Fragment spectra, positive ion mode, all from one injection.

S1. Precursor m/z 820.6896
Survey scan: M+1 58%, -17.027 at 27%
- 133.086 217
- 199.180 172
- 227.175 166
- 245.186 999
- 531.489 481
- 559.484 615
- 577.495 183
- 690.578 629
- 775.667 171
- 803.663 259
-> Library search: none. No formula scored well. Precursor loses NH3 to 803.663, CH3NO to 775.667. Elutes at 7.5 min. Collision energy 35.

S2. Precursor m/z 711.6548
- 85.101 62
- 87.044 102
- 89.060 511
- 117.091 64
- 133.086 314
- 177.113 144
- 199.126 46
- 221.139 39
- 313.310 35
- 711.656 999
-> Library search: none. No formula scored well. Low-mass fragments fit 117.091 C6H13O2+, 89.060 C4H9O2+, 87.044 C4H7O2+, 85.101 C6H13+. Possible markers: 89.060 (polyethylene glycol unit). The spectrum may be mixed. Elutes at 7.5 min. Collision energy 35.

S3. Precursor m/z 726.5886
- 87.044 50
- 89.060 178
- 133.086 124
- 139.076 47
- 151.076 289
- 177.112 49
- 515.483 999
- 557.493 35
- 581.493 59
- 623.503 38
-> Best ion formula, uncertain: C42H80NO8+. Estimated probability 0.59. The spectrum may be mixed. Elutes at 7.5 min. Collision energy 35.
Peak formulas, by exact mass: 87.044 = C4H7O2+; 139.076 = C8H11O2+; 151.076 = C9H11O2+; 515.483 = C35H63O2+; 581.493 = C39H65O3+ loss of C3H15NO5

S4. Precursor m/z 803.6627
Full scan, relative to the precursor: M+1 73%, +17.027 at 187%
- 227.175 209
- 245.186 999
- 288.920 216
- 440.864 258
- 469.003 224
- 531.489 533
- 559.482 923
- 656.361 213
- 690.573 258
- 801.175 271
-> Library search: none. No formula scored well. Elutes at 7.5 min. Collision energy 35.

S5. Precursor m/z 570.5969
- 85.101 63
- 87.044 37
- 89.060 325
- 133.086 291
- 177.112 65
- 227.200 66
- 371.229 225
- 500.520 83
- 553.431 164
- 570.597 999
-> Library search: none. No formula scored well. Low-mass fragments fit 89.060 C4H9O2+, 87.044 C4H7O2+, 85.101 C6H13+. Possible markers: 89.060 (polyethylene glycol unit). The spectrum may be mixed. Elutes at 7.5 min. Collision energy 35.

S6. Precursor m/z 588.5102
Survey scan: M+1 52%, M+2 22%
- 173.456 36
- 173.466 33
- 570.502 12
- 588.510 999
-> Best ion formula, uncertain: C36H66N3O3+. A better scan would help confirm this. Elutes at 7.5 min. Collision energy 35.

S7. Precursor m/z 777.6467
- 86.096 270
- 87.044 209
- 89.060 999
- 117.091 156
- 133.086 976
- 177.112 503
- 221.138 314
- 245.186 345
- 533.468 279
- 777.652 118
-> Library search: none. No formula scored well. Low-mass fragments fit 117.091 C6H13O2+, 89.060 C4H9O2+, 87.044 C4H7O2+, 86.096 C5H12N+. Possible markers: 89.060 (polyethylene glycol unit), 86.096 (leucine or isoleucine immonium). The spectrum may be mixed. Elutes at 7.5 min. Collision energy 35.

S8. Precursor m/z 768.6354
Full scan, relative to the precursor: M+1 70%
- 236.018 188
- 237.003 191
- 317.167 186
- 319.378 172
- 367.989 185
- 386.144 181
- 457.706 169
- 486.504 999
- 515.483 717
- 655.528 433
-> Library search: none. No formula scored well. Elutes at 7.6 min. Collision energy 35.

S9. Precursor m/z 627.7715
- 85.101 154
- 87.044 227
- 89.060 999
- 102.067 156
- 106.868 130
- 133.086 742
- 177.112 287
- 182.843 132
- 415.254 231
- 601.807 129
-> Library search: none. No formula scored well. Low-mass fragments fit 89.060 C4H9O2+, 87.044 C4H7O2+, 85.101 C6H13+. Possible markers: 89.060 (polyethylene glycol unit). The spectrum may be mixed. Elutes at 7.6 min. Collision energy 35.

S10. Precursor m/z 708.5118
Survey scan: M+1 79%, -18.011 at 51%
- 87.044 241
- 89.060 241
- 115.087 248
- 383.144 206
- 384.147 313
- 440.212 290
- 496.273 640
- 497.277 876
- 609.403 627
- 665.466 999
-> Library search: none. No formula scored well. Low-mass fragments fit 89.060 C4H9O2+, 87.044 C4H7O2+. Possible markers: 89.060 (polyethylene glycol unit). Elutes at 7.6 min. Collision energy 35.

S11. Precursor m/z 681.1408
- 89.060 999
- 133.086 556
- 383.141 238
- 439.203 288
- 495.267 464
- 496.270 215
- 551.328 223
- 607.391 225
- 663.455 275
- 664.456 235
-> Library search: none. No formula scored well. Low-mass fragments fit 89.060 C4H9O2+. Possible markers: 89.060 (polyethylene glycol unit). The spectrum may be mixed. Elutes at 7.7 min. Collision energy 35.

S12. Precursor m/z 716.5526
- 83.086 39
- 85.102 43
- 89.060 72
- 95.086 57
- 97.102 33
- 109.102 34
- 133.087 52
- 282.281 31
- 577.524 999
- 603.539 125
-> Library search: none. No formula scored well. Low-mass fragments fit 95.086 C7H11+, 89.060 C4H9O2+. The spectrum may be mixed. Elutes at 7.7 min. Collision energy 35.

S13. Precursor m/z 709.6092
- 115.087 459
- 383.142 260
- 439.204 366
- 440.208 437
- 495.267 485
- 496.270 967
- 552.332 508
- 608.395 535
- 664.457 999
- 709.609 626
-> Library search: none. No formula scored well. Low-mass fragments fit 115.087 C5H11N2O+. The spectrum may be mixed. Elutes at 7.7 min. Collision energy 35.

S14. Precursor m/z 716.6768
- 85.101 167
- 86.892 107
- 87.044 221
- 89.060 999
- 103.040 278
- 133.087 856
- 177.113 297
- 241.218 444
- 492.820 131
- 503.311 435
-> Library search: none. No formula scored well. Low-mass fragments fit 103.040 C4H7O3+, 89.060 C4H9O2+, 87.044 C4H7O2+, 85.101 C6H13+. Possible markers: 89.060 (polyethylene glycol unit). The spectrum may be mixed. Elutes at 7.7 min. Collision energy 35.

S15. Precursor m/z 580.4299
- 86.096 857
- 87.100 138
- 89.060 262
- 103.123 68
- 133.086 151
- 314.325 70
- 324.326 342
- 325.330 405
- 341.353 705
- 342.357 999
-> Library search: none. No formula scored well. Low-mass fragments fit 103.123 C5H15N2+, 89.060 C4H9O2+, 86.096 C5H12N+. Possible markers: 89.060 (polyethylene glycol unit), 86.096 (leucine or isoleucine immonium). The spectrum may be mixed. Elutes at 7.7 min. Collision energy 35.

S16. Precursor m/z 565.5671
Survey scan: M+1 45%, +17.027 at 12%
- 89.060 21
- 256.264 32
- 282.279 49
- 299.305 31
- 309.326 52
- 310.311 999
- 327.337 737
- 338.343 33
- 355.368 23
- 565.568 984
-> [M+H]+ of C36H72N2O2; a weak lead is N-[4-(hexadecanoylamino)butyl]hexadecanamide, CCCCCCCCCCCCCCCC(=O)NCCCCNC(=O)CCCCCCCCCCCCCCC or something close to it. Likely class: Fatty Acyls. Estimated probability 0.68. Elutes at 7.7 min. Collision energy 35.
Peak formulas, by exact mass: 282.279 = C18H36NO+; 309.326 = C20H41N2+; 310.311 = C20H40NO+; 327.337 = C20H43N2O+; 565.568 = C36H73N2O2+ precursor
Chance of each structure for C36H72N2O2 [M+H]+: N-[4-(hexadecanoylamino)butyl]hexadecanamide, CCCCCCCCCCCCCCCC(=O)NCCCCNC(=O)CCCCCCCCCCCCCCC (68%); N-[2-(hexadecanoylamino)ethyl]octadecanamide, CCCCCCCCCCCCCCCCCC(=O)NCCNC(=O)CCCCCCCCCCCCCCC (4%); not listed (28%)

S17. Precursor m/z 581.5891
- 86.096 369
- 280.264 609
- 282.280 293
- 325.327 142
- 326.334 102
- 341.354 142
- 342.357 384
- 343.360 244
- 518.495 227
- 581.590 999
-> C37H75N2O2+; most likely C37H74N2O2 as [M+H]+. No structure assigned. The selected precursor is its M+2 isotope peak. Estimated probability 0.77. Elutes at 7.7 min. Collision energy 35.

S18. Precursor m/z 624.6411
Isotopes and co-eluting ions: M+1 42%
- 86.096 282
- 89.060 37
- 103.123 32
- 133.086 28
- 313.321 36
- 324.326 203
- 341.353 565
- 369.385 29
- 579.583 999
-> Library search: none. Ranked ion formulas (unconfirmed): C39H82N3O2+ (score 0.55, explains 92%). Top candidate: [M+H]+ of C39H81N3O2. If C39H82N3O2+: fragment formulas: 579.583 C37H75N2O2+, 341.353 C21H45N2O+, 324.326 C21H42NO+, 86.096 C5H12N+. Precursor loses C2H7N to 579.583. Elutes at 7.7 min. Collision energy 35.

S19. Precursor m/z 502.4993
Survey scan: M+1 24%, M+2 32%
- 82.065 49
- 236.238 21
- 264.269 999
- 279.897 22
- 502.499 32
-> Best ion formula, uncertain: C34H64NO+. Another ion of the same compound would help confirm this. Estimated probability 0.72. Elutes at 7.8 min. Collision energy 35.
Peak formulas, by exact mass: 82.065 = C5H8N+; 264.269 = C18H34N+; 502.499 = C34H64NO+ precursor

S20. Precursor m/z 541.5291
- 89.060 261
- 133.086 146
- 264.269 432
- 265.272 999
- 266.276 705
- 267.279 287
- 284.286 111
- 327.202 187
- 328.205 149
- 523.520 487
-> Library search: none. No formula scored well. Low-mass fragments fit 89.060 C4H9O2+. Possible markers: 89.060 (polyethylene glycol unit). The spectrum may be mixed. Elutes at 7.8 min. Collision energy 35.

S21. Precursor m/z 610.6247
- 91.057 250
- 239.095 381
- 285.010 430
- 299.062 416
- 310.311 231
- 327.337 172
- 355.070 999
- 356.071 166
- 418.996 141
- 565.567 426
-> Reads as siloxane background ion. Estimated probability 0.95. The spectrum may be mixed. Elutes at 7.8 min. Collision energy 35.

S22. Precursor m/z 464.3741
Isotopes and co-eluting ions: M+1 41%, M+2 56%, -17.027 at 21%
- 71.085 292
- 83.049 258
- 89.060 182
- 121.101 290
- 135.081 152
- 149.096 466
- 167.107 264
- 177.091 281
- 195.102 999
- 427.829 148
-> Best ion formula, uncertain: C28H50NO4+. Estimated probability 0.74. Elutes at 7.8 min. Collision energy 35.
Peak formulas, by exact mass: 71.085 = C5H11+; 83.049 = C5H7O+; 121.101 = C9H13+; 135.081 = C9H11O+; 149.096 = C10H13O+; 167.107 = C10H15O2+; 177.091 = C11H13O2+; 195.102 = C11H15O3+

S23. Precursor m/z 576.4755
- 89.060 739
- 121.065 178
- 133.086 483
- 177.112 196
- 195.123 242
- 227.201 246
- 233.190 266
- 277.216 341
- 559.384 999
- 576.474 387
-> The ion is C34H67KNO3+. Another ion of the same compound would help confirm this. The spectrum may be mixed. Elutes at 7.8 min. Collision energy 35.

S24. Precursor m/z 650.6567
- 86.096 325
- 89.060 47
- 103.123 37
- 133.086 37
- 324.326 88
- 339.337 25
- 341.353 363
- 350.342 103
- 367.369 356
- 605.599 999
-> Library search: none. Ranked ion formulas (unconfirmed): C41H84N3O2+ (score 0.37, explains 82%). Precursor loses C2H7N to 605.599. Low-mass fragments fit 86.096 C5H12N+. Possible markers: 86.096 (leucine or isoleucine immonium). The spectrum may be mixed. Elutes at 7.8 min. Collision energy 35.

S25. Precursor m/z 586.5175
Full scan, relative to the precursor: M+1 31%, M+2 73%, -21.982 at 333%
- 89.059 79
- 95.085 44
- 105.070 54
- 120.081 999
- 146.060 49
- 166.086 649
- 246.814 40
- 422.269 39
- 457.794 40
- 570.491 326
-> Tentatively the lipid Cer 36:2;O2 (C36H69NO3, [M+Na]+). Another ion of the same compound would help confirm this. Estimated probability 0.61. Elutes at 7.8 min. Collision energy 35.
Peak formulas, by exact mass: 95.085 = C7H11+; 105.070 = C8H9+; 120.081 = C8H10N+; 166.086 = C9H12NO2+

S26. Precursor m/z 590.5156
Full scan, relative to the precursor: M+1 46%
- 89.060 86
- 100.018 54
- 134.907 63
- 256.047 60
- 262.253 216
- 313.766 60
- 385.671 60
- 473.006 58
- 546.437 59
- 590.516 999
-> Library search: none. Ranked ion formulas (unconfirmed): C37H68NO4+ (score 0.14, explains 31%). Low-mass fragments fit 89.060 C4H9O2+. Possible markers: 89.060 (polyethylene glycol unit). Elutes at 7.9 min. Collision energy 35.

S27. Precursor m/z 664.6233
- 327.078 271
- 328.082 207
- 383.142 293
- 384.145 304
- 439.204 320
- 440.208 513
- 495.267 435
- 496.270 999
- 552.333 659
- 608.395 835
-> Best ion formula, uncertain: C42H82NO4+. Much of the strong signal is not assigned to this ion. The spectrum may be mixed. Elutes at 7.9 min. Collision energy 35.

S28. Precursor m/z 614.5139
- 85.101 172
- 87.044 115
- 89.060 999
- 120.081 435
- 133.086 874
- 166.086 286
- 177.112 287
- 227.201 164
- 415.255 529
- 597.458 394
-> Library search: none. No formula scored well. Low-mass fragments fit 120.081 C8H10N+, 89.060 C4H9O2+, 87.044 C4H7O2+, 85.101 C6H13+. Possible markers: 120.081 (phenylalanine immonium), 89.060 (polyethylene glycol unit). The spectrum may be mixed. Elutes at 7.9 min. Collision energy 35.

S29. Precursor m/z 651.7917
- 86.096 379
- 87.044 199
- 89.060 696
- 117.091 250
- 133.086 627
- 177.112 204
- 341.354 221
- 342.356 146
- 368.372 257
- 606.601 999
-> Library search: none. No formula scored well. Low-mass fragments fit 117.091 C6H13O2+, 89.060 C4H9O2+, 87.044 C4H7O2+, 86.096 C5H12N+. Possible markers: 89.060 (polyethylene glycol unit), 86.096 (leucine or isoleucine immonium). Elutes at 7.9 min. Collision energy 35.

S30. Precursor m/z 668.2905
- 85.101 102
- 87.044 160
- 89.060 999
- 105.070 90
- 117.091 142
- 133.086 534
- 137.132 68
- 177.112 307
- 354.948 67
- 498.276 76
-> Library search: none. No formula scored well. Low-mass fragments fit 137.132 C10H17+, 117.091 C6H13O2+, 105.070 C8H9+, 89.060 C4H9O2+, 87.044 C4H7O2+, 85.101 C6H13+. Possible markers: 89.060 (polyethylene glycol unit). The spectrum may be mixed. Elutes at 7.9 min. Collision energy 35.

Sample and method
Sample origin: Homo sapiens
Instrument: Obitrap ID-X Tribrid
Study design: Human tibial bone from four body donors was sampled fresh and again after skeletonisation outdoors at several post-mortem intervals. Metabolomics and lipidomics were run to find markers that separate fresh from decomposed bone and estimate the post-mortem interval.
Run details: decomposition stage: Skeletonised; clinical group: deceased body donor; method: reversed-phase C18, positive ESI, lipidomics; time: 834 days post-mortem; material: tibial bone
Title: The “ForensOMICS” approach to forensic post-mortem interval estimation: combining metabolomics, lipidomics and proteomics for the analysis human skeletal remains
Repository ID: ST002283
